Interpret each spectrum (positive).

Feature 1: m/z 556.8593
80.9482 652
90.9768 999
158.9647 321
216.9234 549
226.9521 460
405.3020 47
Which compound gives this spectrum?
Reads as inorganic or metal-containing ion. (p = 0.80). It comes off at 0.3 min.

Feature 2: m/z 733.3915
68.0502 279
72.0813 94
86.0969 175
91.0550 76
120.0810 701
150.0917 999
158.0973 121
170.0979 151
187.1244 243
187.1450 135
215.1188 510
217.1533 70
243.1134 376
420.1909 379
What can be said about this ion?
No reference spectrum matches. No confident formula. Small ions: 170.0979 C12H12N+, 158.0973 C11H12N+, 120.0810 C8H10N+, 91.0550 C7H7+, 86.0969 C5H12N+, 72.0813 C4H10N+, 68.0502 C4H6N+. Commonly read as 120.0810 (phenylalanine immonium), 86.0969 (leucine or isoleucine immonium), though other structures fit. It comes off at 3.5 min.

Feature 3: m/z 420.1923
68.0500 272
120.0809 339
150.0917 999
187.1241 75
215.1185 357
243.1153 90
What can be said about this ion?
Ion C24H26N3O4+, likely [M+H]+ of C24H25N3O4; structure open. (p = 0.70). It comes off at 3.7 min.
Candidates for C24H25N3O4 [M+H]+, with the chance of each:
- CN1C(=O)C(Cc2ccccc2)NC(=O)C2CC=CN2C(=O)C1Cc1ccc(O)cc1 (in silico): 0.16
- not listed: 0.84
Peaks:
- 68.0500: C4H6N+
- 120.0809: C8H10N+
- 150.0917: C9H12NO+
- 187.1241: C12H15N2+
- 215.1185: C13H15N2O+

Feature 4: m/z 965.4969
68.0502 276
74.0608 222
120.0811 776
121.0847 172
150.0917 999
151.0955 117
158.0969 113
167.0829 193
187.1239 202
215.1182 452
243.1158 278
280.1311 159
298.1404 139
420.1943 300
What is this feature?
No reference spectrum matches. No confident formula. Small ions: 158.0969 C11H12N+, 120.0811 C8H10N+, 74.0608 C3H8NO+, 68.0502 C4H6N+. Commonly read as 120.0811 (phenylalanine immonium), though other structures fit. It comes off at 3.9 min.

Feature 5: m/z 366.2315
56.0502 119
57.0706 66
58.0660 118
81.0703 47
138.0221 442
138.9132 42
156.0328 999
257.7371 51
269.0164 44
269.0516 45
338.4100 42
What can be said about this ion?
Ion formula probably C17H36NO5S+. (p = 0.85). It comes off at 8.7 min.
Candidates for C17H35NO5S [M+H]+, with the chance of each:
- 2-hydroxy-3-(tetradecanoylamino)propane-1-sulfonic acid, CCCCCCCCCCCCCC(=O)NCC(O)CS(=O)(=O)O: 0.20
- 2-hydroxy-1-(tetradecanoylamino)propane-1-sulfonic acid, CCCCCCCCCCCCCC(=O)NC(C(C)O)S(=O)(=O)O: 0.12
- not listed: 0.68
Peaks:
- 56.0502: C3H6N+
- 57.0706: C4H9+
- 58.0660: C3H8N+
- 81.0703: C6H9+
- 138.0221: C3H8NO3S+
- 156.0328: C3H10NO4S+

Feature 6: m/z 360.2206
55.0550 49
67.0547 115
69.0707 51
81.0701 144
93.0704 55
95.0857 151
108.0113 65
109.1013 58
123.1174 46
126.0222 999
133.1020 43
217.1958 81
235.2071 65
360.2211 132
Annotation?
Tentatively the lipid FA 16:2 amide of taurine (C18H33NO4S, [M+H]+). (p = 0.64). It comes off at 8.8 min.
Peaks:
- 55.0550: C4H7+
- 67.0547: C5H7+
- 69.0707: C5H9+
- 81.0701: C6H9+
- 93.0704: C7H9+
- 95.0857: C7H11+
- 108.0113: C2H6NO2S+
- 109.1013: C8H13+
- 123.1174: C9H15+
- 126.0222: C2H8NO3S+
- 133.1020: C10H13+
- 217.1958: C16H25+
- 235.2071: C16H27O+
- 360.2211: precursor

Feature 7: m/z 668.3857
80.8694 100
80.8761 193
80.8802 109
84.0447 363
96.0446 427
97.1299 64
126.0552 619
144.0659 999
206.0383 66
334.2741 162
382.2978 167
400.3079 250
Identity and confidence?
Ion formula probably C31H58NO14+. (p = 0.51). It comes off at 8.9 min.
Peaks:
- 84.0447: C4H6NO+
- 96.0446: C5H6NO+
- 126.0552: C6H8NO2+
- 144.0659: C6H10NO3+
- 334.2741: C21H36NO2+
- 382.2978: C22H40NO4+
- 400.3079: C22H42NO5+

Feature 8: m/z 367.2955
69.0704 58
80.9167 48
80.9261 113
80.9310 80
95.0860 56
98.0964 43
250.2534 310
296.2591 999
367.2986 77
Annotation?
Ion formula probably C21H39N2O3+. (p = 0.60). It comes off at 9.0 min.
Candidates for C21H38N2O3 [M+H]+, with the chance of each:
- CC(=O)N(CC(=O)O)C1CCCN(CC2CCC(C(C)(C)C)CC2)CC1: 0.11
- not listed: 0.89
Peaks:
- 69.0704: C5H9+
- 95.0860: C7H11+
- 98.0964: C6H12N+
- 250.2534: C17H32N+
- 296.2591: C18H34NO2+ (loss of C3H5NO)
- 367.2986: precursor

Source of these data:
Organism or sample type: Cyanobacteria
Acquired on: Q Exactive
This injection: method: Q Exactive positive, data-dependent top 10
Title: Cyanobacteria 2286 metabolomics on Q Exactive
MassIVE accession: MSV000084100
